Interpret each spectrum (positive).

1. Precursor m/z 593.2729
Abundant	67.0551, 79.0550, 81.0342, 81.0707, 83.0498, 83.0863, 85.0292, 91.0548, 93.0704, 95.0496, 95.0861, 105.0703, 119.0859, 129.0701, 133.1013, 147.1168, 175.1118, 193.1225, 211.1329, 267.1582, 477.2848, 495.2955
Less abundant	55.0551, 57.0343, 69.0706, 71.0498, 98.9846, 107.0497, 107.0863, 111.0807, 121.1017, 131.0856, 149.0964, 157.1011, 285.1696, 459.2758
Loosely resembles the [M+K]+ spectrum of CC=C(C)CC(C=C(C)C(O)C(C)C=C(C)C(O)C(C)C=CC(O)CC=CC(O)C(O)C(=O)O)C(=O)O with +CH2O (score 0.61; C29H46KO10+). Neutral losses: H3PO4 to 495.2955. Low-mass fragments fit 157.1011 C12H13+, 149.0964 C10H13O+, 147.1168 C11H15+, 133.1013 C10H13+, 131.0856 C10H11+, 129.0701 C10H9+, 121.1017 C9H13+, 119.0859 C9H11+, 111.0807 C7H11O+, 107.0863 C8H11+, 107.0497 C7H7O+, 105.0703 C8H9+, 95.0861 C7H11+, 95.0496 C6H7O+, 93.0704 C7H9+, 91.0548 C7H7+, 85.0292 C4H5O2+, 83.0863 C6H11+, 83.0498 C5H7O+, 81.0342 C5H5O+, 71.0498 C4H7O+, 69.0706 C5H9+. Commonly read as 91.0548 (benzyl or tropylium), though other structures fit. CE 27.5.

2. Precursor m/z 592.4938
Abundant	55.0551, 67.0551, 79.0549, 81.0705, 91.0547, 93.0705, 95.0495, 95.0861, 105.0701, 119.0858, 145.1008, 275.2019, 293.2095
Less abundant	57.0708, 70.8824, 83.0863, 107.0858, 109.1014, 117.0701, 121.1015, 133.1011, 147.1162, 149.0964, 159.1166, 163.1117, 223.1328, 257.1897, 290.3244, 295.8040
Low-mass fragments fit 159.1166 C12H15+, 149.0964 C10H13O+, 133.1011 C10H13+, 121.1015 C9H13+, 119.0858 C9H11+, 117.0701 C9H9+, 109.1014 C8H13+, 107.0858 C8H11+, 105.0701 C8H9+, 95.0861 C7H11+, 95.0495 C6H7O+, 93.0705 C7H9+, 91.0547 C7H7+, 81.0705 C6H9+, 79.0549 C6H7+. Commonly read as 91.0547 (benzyl or tropylium), though other structures fit. CE 27.5.

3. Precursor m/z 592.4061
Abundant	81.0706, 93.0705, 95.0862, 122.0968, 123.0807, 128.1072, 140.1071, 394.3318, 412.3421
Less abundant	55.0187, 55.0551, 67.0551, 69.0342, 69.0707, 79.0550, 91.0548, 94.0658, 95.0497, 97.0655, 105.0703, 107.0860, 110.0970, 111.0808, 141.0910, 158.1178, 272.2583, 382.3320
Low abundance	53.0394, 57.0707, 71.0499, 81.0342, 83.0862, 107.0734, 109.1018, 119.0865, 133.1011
Probably HexCer 24:1;O4, C30H57NO10, as [M+H]+. CE 27.5.
Assigned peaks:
412.3421 = C24H46NO4+ (C6H12O6 lost)
394.3318 = C24H44NO3+ (C6H14O7 lost)
382.3320 = C23H44NO3+
272.2583 = C16H34NO2+
158.1178 = C8H16NO2+
141.0910 = C8H13O2+
140.1071 = C8H14NO+
133.1011 = C10H13+
128.1072 = C7H14NO+
123.0807 = C8H11O+
122.0968 = C8H12N+
119.0865 = C9H11+
111.0808 = C7H11O+
110.0970 = C7H12N+
107.0860 = C8H11+
105.0703 = C8H9+
97.0655 = C6H9O+
95.0862 = C7H11+
95.0497 = C6H7O+
94.0658 = C6H8N+
93.0705 = C7H9+
91.0548 = C7H7+
83.0862 = C6H11+
81.0706 = C6H9+
81.0342 = C5H5O+
79.0550 = C6H7+
69.0707 = C5H9+
69.0342 = C4H5O+
67.0551 = C5H7+
57.0707 = C4H9+
55.0551 = C4H7+
55.0187 = C3H3O+

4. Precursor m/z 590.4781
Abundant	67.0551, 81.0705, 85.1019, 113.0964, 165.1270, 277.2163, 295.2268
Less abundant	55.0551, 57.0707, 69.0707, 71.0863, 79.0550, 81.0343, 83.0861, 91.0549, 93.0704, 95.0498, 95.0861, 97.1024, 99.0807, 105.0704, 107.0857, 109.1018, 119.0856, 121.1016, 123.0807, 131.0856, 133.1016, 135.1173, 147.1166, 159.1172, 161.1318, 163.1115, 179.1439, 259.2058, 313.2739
Low-mass fragments fit 159.1172 C12H15+, 147.1166 C11H15+, 135.1173 C10H15+, 133.1016 C10H13+, 131.0856 C10H11+, 123.0807 C8H11O+, 121.1016 C9H13+, 119.0856 C9H11+, 113.0964 C7H13O+, 109.1018 C8H13+, 107.0857 C8H11+, 105.0704 C8H9+, 99.0807 C6H11O+, 95.0861 C7H11+, 95.0498 C6H7O+, 93.0704 C7H9+, 91.0549 C7H7+, 85.1019 C6H13+, 83.0861 C6H11+, 81.0705 C6H9+. CE 27.5.

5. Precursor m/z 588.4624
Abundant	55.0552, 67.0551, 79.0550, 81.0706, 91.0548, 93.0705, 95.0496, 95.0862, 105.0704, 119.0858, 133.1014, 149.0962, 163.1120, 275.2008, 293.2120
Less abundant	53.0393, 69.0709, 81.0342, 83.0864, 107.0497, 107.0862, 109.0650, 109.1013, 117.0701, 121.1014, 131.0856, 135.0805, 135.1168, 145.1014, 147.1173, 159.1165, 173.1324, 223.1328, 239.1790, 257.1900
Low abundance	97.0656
Ion formula probably C36H62NO5+. CE 27.5.
Assigned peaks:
293.2120 = C18H29O3+
275.2008 = C18H27O2+
257.1900 = C18H25O+
239.1790 = C18H23+
223.1328 = C13H19O3+
173.1324 = C13H17+
163.1120 = C11H15O+
159.1165 = C12H15+
149.0962 = C10H13O+
147.1173 = C11H15+
145.1014 = C11H13+
135.1168 = C10H15+
135.0805 = C9H11O+
133.1014 = C10H13+
131.0856 = C10H11+
121.1014 = C9H13+
119.0858 = C9H11+
117.0701 = C9H9+
109.1013 = C8H13+
109.0650 = C7H9O+
107.0862 = C8H11+
107.0497 = C7H7O+
105.0704 = C8H9+
97.0656 = C6H9O+
95.0862 = C7H11+
95.0496 = C6H7O+
93.0705 = C7H9+
91.0548 = C7H7+
83.0864 = C6H11+
81.0706 = C6H9+
81.0342 = C5H5O+
79.0550 = C6H7+
69.0709 = C5H9+
67.0551 = C5H7+
55.0552 = C4H7+
53.0393 = C4H5+

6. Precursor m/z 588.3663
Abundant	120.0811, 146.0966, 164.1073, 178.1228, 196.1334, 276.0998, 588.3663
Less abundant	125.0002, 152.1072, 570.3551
Tentative formulas, best first: C30H55NO8P+ (100% of fragment height). The first would be C30H54NO8P as [M+H]+. Under C30H55NO8P+: fragments: 570.3551 C30H53NO7P+, 276.0998 C11H19NO5P+, 196.1334 C11H18NO2+, 178.1228 C11H16NO+, 164.1073 C10H14NO+, 152.1072 C9H14NO+, 146.0966 C10H12N+, 125.0002 C2H6O4P+, 120.0811 C8H10N+. CE 27.5.

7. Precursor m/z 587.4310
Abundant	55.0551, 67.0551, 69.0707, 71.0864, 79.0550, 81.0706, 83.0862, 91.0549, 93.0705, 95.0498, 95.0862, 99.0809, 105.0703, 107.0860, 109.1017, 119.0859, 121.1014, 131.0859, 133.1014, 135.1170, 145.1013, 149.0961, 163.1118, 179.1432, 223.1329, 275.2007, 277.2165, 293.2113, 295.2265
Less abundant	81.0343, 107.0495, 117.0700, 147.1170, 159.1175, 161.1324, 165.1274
Ion formula probably C36H59O6+. CE 27.5.
Assigned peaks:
295.2265 = C18H31O3+
293.2113 = C18H29O3+
277.2165 = C18H29O2+
275.2007 = C18H27O2+
223.1329 = C13H19O3+
179.1432 = C12H19O+
165.1274 = C11H17O+
163.1118 = C11H15O+
161.1324 = C12H17+
159.1175 = C12H15+
149.0961 = C10H13O+
147.1170 = C11H15+
145.1013 = C11H13+
135.1170 = C10H15+
133.1014 = C10H13+
131.0859 = C10H11+
121.1014 = C9H13+
119.0859 = C9H11+
117.0700 = C9H9+
109.1017 = C8H13+
107.0860 = C8H11+
107.0495 = C7H7O+
105.0703 = C8H9+
99.0809 = C6H11O+
95.0862 = C7H11+
95.0498 = C6H7O+
93.0705 = C7H9+
91.0549 = C7H7+
83.0862 = C6H11+
81.0706 = C6H9+
81.0343 = C5H5O+
79.0550 = C6H7+
71.0864 = C5H11+
69.0707 = C5H9+
67.0551 = C5H7+
55.0551 = C4H7+

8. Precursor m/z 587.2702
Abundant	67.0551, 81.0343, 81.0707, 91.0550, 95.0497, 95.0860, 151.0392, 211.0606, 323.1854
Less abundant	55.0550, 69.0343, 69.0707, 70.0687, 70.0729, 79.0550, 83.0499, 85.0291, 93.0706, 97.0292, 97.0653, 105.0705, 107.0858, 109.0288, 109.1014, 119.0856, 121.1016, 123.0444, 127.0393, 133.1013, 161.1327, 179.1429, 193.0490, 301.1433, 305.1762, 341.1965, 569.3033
Ion formula probably C28H43O13+. CE 27.5.
Assigned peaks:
341.1965 = C18H29O6+
323.1854 = C18H27O5+
305.1762 = C18H25O4+
301.1433 = C18H21O4+
211.0606 = C10H11O5+
193.0490 = C10H9O4+
179.1429 = C12H19O+
161.1327 = C12H17+
151.0392 = C8H7O3+
133.1013 = C10H13+
127.0393 = C6H7O3+
123.0444 = C7H7O2+
121.1016 = C9H13+
119.0856 = C9H11+
109.1014 = C8H13+
109.0288 = C6H5O2+
107.0858 = C8H11+
105.0705 = C8H9+
97.0653 = C6H9O+
97.0292 = C5H5O2+
95.0860 = C7H11+
95.0497 = C6H7O+
93.0706 = C7H9+
91.0550 = C7H7+
85.0291 = C4H5O2+
83.0499 = C5H7O+
81.0707 = C6H9+
81.0343 = C5H5O+
79.0550 = C6H7+
69.0707 = C5H9+
69.0343 = C4H5O+
67.0551 = C5H7+
55.0550 = C4H7+

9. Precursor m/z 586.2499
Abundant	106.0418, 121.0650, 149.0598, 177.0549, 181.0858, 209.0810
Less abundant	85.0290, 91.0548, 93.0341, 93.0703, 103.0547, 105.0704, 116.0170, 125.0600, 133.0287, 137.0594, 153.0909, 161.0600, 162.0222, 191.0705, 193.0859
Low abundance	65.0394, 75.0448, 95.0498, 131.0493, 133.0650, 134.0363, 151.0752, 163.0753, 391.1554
Tentatively Citrusin B, COc1cc(C(O)C(CO)Oc2c(OC)cc(C=CCO)cc2OC)ccc1OC1OC(CO)C(O)C(O)C1O or a related isomer (C27H36O13, [M+NH4]+). CE 27.5.
Assigned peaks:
209.0810 = C11H13O4+
193.0859 = C11H13O3+
191.0705 = C11H11O3+
181.0858 = C10H13O3+
177.0549 = C10H9O3+
161.0600 = C10H9O2+
153.0909 = C9H13O2+
149.0598 = C9H9O2+
137.0594 = C8H9O2+
133.0650 = C9H9O+
133.0287 = C8H5O2+
125.0600 = C7H9O2+
121.0650 = C8H9O+
106.0418 = C7H6O+•
105.0704 = C8H9+
103.0547 = C8H7+
95.0498 = C6H7O+
93.0703 = C7H9+
93.0341 = C6H5O+
91.0548 = C7H7+
85.0290 = C4H5O2+
75.0448 = C3H7O2+
65.0394 = C5H5+
Structure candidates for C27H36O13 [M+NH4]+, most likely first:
Citrusin B, COc1cc(C(O)C(CO)Oc2c(OC)cc(C=CCO)cc2OC)ccc1OC1OC(CO)C(O)C(O)C1O: 29%
Guaiacylglycerol beta-sinapyl ether 7-O-glucoside, COc1cc(C(OC2OC(CO)C(O)C(O)C2O)C(CO)Oc2c(OC)cc(C=CCO)cc2OC)ccc1O: 11%
COc1cc(C(O)C(CO)Oc2c(OC)cc(C=CCOC3OC(CO)C(O)C(O)C3O)cc2OC)ccc1O: 3%
something else: 57%

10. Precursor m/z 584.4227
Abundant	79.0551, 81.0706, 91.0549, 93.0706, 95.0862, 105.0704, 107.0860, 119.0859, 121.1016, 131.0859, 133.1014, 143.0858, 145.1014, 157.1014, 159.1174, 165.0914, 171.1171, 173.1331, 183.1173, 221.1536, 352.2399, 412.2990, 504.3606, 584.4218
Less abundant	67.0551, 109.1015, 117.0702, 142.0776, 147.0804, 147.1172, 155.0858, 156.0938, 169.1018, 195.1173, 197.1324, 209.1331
Tentative formulas, best first: C36H59NO3P+ (100% of fragment height). Low-mass fragments fit 173.1331 C13H17+, 171.1171 C13H15+, 169.1018 C13H13+, 159.1174 C12H15+, 157.1014 C12H13+, 155.0858 C12H11+, 147.1172 C11H15+, 145.1014 C11H13+, 143.0858 C11H11+, 133.1014 C10H13+, 131.0859 C10H11+, 121.1016 C9H13+, 119.0859 C9H11+, 117.0702 C9H9+, 109.1015 C8H13+, 107.0860 C8H11+, 105.0704 C8H9+, 95.0862 C7H11+, 93.0706 C7H9+, 91.0549 C7H7+, 81.0706 C6H9+. Commonly read as 91.0549 (benzyl or tropylium), though other structures fit. CE 27.5.

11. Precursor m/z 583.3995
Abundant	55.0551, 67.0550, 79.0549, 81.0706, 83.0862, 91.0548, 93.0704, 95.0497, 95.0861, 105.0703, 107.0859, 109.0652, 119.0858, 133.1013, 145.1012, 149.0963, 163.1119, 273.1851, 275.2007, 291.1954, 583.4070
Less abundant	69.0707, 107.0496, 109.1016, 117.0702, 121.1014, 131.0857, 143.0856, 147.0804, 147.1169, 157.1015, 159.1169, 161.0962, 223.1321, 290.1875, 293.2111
Tentative formulas, best first: C36H55O6+ (90% of fragment height). Under C36H55O6+: main product ions: 293.2111 C18H29O3+, 291.1954 C18H27O3+, 275.2007 C18H27O2+, 273.1851 C18H25O2+, 163.1119 C11H15O+, 161.0962 C11H13O+, 159.1169 C12H15+, 157.1015 C12H13+, 149.0963 C10H13O+, 147.1169 C11H15+, 147.0804 C10H11O+, 145.1012 C11H13+, 143.0856 C11H11+, 133.1013 C10H13+, 131.0857 C10H11+, 121.1014 C9H13+, 119.0858 C9H11+, 117.0702 C9H9+, 109.1016 C8H13+, 109.0652 C7H9O+, 107.0859 C8H11+, 107.0496 C7H7O+, 105.0703 C8H9+, 95.0861 C7H11+, 95.0497 C6H7O+, 93.0704 C7H9+, 91.0548 C7H7+, 83.0862 C6H11+, 81.0706 C6H9+, 79.0549 C6H7+, 69.0707 C5H9+, 67.0550 C5H7+, 55.0551 C4H7+. CE 27.5.

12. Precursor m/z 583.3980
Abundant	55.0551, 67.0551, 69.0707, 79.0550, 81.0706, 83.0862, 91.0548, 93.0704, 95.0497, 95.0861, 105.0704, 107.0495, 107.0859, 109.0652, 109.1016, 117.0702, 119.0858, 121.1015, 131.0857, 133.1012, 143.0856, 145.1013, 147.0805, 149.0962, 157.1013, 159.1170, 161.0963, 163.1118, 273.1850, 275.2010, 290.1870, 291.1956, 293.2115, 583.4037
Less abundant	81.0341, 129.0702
Low-mass fragments fit 163.1118 C11H15O+, 159.1170 C12H15+, 157.1013 C12H13+, 149.0962 C10H13O+, 145.1013 C11H13+, 143.0856 C11H11+, 133.1012 C10H13+, 131.0857 C10H11+, 129.0702 C10H9+, 121.1015 C9H13+, 119.0858 C9H11+, 117.0702 C9H9+, 109.1016 C8H13+, 109.0652 C7H9O+, 107.0859 C8H11+, 107.0495 C7H7O+, 105.0704 C8H9+, 95.0861 C7H11+, 95.0497 C6H7O+, 93.0704 C7H9+, 91.0548 C7H7+, 83.0862 C6H11+, 81.0706 C6H9+, 81.0341 C5H5O+, 79.0550 C6H7+. Commonly read as 91.0548 (benzyl or tropylium), though other structures fit. CE 27.5.

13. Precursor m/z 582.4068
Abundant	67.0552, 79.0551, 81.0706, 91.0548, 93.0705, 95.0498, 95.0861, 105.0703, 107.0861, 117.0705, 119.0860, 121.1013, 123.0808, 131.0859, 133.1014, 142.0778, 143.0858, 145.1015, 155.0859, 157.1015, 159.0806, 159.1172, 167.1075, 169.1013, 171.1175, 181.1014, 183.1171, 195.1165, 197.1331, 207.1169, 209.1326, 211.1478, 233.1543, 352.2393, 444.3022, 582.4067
Low-mass fragments fit 171.1175 C13H15+, 169.1013 C13H13+, 167.1075 C10H15O2+, 159.1172 C12H15+, 157.1015 C12H13+, 155.0859 C12H11+, 145.1015 C11H13+, 143.0858 C11H11+, 133.1014 C10H13+, 131.0859 C10H11+, 123.0808 C8H11O+, 121.1013 C9H13+, 119.0860 C9H11+, 117.0705 C9H9+, 107.0861 C8H11+, 105.0703 C8H9+, 95.0861 C7H11+, 95.0498 C6H7O+, 93.0705 C7H9+, 91.0548 C7H7+, 81.0706 C6H9+. Commonly read as 91.0548 (benzyl or tropylium), though other structures fit. CE 27.5.

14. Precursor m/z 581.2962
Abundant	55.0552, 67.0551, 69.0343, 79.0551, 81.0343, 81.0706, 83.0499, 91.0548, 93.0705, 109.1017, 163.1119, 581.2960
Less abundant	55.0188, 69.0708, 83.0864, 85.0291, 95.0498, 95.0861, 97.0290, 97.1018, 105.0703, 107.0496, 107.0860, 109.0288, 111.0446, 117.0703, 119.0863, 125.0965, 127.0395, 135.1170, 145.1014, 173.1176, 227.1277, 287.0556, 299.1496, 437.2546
Low-mass fragments fit 173.1176 C9H17O3+, 163.1119 C11H15O+, 145.1014 C11H13+, 135.1170 C10H15+, 127.0395 C6H7O3+, 125.0965 C8H13O+, 119.0863 C9H11+, 117.0703 C9H9+, 111.0446 C6H7O2+, 109.1017 C8H13+, 109.0288 C6H5O2+, 107.0860 C8H11+, 107.0496 C7H7O+, 105.0703 C8H9+, 97.1018 C7H13+, 97.0290 C5H5O2+, 95.0861 C7H11+, 95.0498 C6H7O+, 93.0705 C7H9+, 91.0548 C7H7+, 85.0291 C4H5O2+, 83.0499 C5H7O+, 81.0706 C6H9+, 81.0343 C5H5O+. Commonly read as 91.0548 (benzyl or tropylium), though other structures fit. CE 27.5.

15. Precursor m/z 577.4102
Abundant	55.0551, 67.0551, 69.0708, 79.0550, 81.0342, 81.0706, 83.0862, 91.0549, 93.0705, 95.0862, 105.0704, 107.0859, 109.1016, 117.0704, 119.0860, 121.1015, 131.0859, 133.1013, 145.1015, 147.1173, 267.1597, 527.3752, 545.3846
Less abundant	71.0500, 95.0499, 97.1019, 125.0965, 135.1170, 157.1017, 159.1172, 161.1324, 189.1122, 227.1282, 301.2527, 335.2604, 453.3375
C34H57O7+; most likely C34H56O7 as [M+H]+. No structure assigned. CE 27.5.
Assigned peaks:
545.3846 = C33H53O6+ (CH4O lost)
527.3752 = C33H51O5+ (CH6O2 lost)
301.2527 = C21H33O+
267.1597 = C15H23O4+
227.1282 = C12H19O4+
189.1122 = C9H17O4+
161.1324 = C12H17+
159.1172 = C12H15+
157.1017 = C12H13+
147.1173 = C11H15+
145.1015 = C11H13+
135.1170 = C10H15+
133.1013 = C10H13+
131.0859 = C10H11+
125.0965 = C8H13O+
121.1015 = C9H13+
119.0860 = C9H11+
117.0704 = C9H9+
109.1016 = C8H13+
107.0859 = C8H11+
105.0704 = C8H9+
97.1019 = C7H13+
95.0862 = C7H11+
95.0499 = C6H7O+
93.0705 = C7H9+
91.0549 = C7H7+
83.0862 = C6H11+
81.0706 = C6H9+
81.0342 = C5H5O+
79.0550 = C6H7+
71.0500 = C4H7O+
69.0708 = C5H9+
67.0551 = C5H7+
55.0551 = C4H7+

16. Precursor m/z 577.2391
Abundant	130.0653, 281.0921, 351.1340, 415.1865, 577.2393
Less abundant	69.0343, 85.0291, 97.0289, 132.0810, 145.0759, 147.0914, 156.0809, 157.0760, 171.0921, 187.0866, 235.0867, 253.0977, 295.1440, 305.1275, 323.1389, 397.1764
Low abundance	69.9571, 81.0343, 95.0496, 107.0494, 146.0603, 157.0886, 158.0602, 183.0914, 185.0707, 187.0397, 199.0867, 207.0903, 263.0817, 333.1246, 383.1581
Ion formula probably C28H37N2O11+. CE 27.5.
Assigned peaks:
577.2393 = C28H37N2O11+ precursor
415.1865 = C22H27N2O6+ (C6H10O5 lost)
397.1764 = C22H25N2O5+ (C6H12O6 lost)
351.1340 = C20H19N2O4+
323.1389 = C19H19N2O3+
295.1440 = C18H19N2O2+
281.0921 = C16H13N2O3+
253.0977 = C15H13N2O2+
235.0867 = C15H11N2O+
199.0867 = C12H11N2O+
187.0866 = C11H11N2O+
187.0397 = C11H7O3+
185.0707 = C11H9N2O+
183.0914 = C12H11N2+
171.0921 = C11H11N2+
157.0760 = C10H9N2+
156.0809 = C11H10N+
147.0914 = C9H11N2+
146.0603 = C9H8NO+
145.0759 = C9H9N2+
132.0810 = C9H10N+
130.0653 = C9H8N+
107.0494 = C7H7O+
97.0289 = C5H5O2+
85.0291 = C4H5O2+
81.0343 = C5H5O+
69.0343 = C4H5O+

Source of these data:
Source given for the study: Nyssa sinensis
Acquired on: Q Exactive
Title: Reference metabolome of Nyssa sinensis, several tissues, redundant spectra removed
